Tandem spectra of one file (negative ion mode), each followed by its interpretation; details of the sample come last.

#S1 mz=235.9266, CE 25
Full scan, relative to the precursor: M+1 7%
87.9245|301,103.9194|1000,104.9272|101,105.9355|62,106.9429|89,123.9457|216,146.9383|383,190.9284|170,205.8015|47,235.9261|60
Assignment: Likely inorganic or metal-containing ion. Observed at 15.1 min.

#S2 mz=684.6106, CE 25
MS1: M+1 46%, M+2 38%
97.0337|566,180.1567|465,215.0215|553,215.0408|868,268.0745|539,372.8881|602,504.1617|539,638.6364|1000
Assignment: Tentative composition C42H83ClNO3-. Another ion of the same compound would help confirm this. Some main peaks are unassigned, so the spectrum may be mixed. Observed at 15.0 min.

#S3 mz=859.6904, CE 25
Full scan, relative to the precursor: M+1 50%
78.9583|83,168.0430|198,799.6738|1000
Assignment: Likely formula C47H95N2O6P ([M+HCOO]-, ion C48H96N2O8P-). Observed at 15.1 min.
Fragment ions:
  799.6738: C46H92N2O6P- (C2H4O2 lost)
  168.0430: C4H11NO4P-

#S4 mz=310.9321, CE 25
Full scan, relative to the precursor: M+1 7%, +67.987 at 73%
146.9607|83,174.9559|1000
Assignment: Likely inorganic or metal-containing ion. Observed at 15.1 min.

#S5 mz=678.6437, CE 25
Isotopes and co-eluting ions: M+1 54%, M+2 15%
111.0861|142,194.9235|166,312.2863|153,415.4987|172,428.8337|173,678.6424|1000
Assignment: Tentative composition C43H84NO4-. A better scan would help confirm this. Observed at 15.1 min.

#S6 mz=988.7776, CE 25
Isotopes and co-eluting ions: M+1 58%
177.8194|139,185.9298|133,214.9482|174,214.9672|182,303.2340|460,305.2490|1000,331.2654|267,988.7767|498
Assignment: Tentatively the lipid PE 54:5 (C59H108NO8P, [M-H]-). Observed at 15.1 min.
Fragment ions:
  988.7767: precursor
  331.2654: C22H35O2-
  305.2490: C20H33O2-
  303.2340: C20H31O2-

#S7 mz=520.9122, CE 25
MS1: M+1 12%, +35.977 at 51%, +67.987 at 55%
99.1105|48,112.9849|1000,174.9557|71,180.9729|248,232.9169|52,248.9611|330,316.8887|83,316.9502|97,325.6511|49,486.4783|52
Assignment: Likely inorganic or metal-containing ion. Observed at 15.1 min.

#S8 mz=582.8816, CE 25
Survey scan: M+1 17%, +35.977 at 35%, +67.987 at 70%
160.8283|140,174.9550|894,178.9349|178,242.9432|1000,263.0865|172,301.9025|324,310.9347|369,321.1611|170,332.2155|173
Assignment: Likely inorganic or metal-containing ion. A better scan would help confirm this. Observed at 15.1 min.

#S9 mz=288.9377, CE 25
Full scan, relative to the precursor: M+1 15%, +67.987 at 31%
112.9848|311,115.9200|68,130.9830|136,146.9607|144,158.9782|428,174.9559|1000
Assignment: Likely inorganic or metal-containing ion. Observed at 15.1 min.

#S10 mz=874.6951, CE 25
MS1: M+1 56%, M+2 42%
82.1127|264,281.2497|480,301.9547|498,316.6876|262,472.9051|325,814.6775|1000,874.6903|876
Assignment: The ion is C49H97NO9P-. A better scan would help confirm this. Observed at 15.2 min.

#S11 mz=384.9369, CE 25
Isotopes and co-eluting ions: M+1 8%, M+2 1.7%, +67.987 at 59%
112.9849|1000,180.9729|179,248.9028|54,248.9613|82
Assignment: Likely salt cluster ion: C6O6F9Na2-. Observed at 15.1 min.

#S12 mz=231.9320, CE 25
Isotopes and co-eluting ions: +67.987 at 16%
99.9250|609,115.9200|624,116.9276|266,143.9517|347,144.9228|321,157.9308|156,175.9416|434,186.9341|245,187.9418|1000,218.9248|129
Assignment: Likely inorganic or metal-containing ion. Observed at 15.1 min.

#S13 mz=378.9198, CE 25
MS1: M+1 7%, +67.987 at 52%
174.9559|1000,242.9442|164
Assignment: Likely inorganic or metal-containing ion. Observed at 15.1 min.

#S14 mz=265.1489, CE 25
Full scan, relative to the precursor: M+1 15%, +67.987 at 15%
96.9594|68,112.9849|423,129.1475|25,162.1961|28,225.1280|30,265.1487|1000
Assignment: Tentative composition C12H25O4S-. A better scan would help confirm this. Observed at 15.1 min.

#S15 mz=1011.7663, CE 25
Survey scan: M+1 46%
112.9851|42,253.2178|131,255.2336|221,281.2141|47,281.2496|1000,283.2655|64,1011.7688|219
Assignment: Likely formula C58H109O11P ([M-H]-, ion C58H108O11P-). Likely class: Glycerophospholipids. Observed at 15.1 min.
Fragment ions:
  1011.7688: precursor
  283.2655: C18H35O2-
  281.2496: C18H33O2-
  255.2336: C16H31O2-
  253.2178: C16H29O2-
Chance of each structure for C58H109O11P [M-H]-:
  CCCCCCCCC=CCCCCCCCC(=O)OCC(COP(=O)(O)OCC(O)COC(=O)CCCCCCCCCCCCCCC)OC(=O)CCCCCCCC=CCCCCCCCC 16%
  CCCCCCCCC=CCCCCCCCC(=O)OCC(COP(=O)(O)OCC(CO)OC(=O)CCCCCCCCCCCCCCC)OC(=O)CCCCCCCC=CCCCCCCCC 13%
  none of these 71%

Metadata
Sample origin: Homo sapiens
Acquired on: ABI Sciex 6600 TripleTOF
Preparation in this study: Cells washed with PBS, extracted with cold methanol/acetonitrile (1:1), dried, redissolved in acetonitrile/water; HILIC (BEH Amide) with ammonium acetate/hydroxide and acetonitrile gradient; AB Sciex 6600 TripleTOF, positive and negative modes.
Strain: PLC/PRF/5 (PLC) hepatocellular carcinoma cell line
Genotype: circLARP2 knockout
Material: Cultured cells
Sample: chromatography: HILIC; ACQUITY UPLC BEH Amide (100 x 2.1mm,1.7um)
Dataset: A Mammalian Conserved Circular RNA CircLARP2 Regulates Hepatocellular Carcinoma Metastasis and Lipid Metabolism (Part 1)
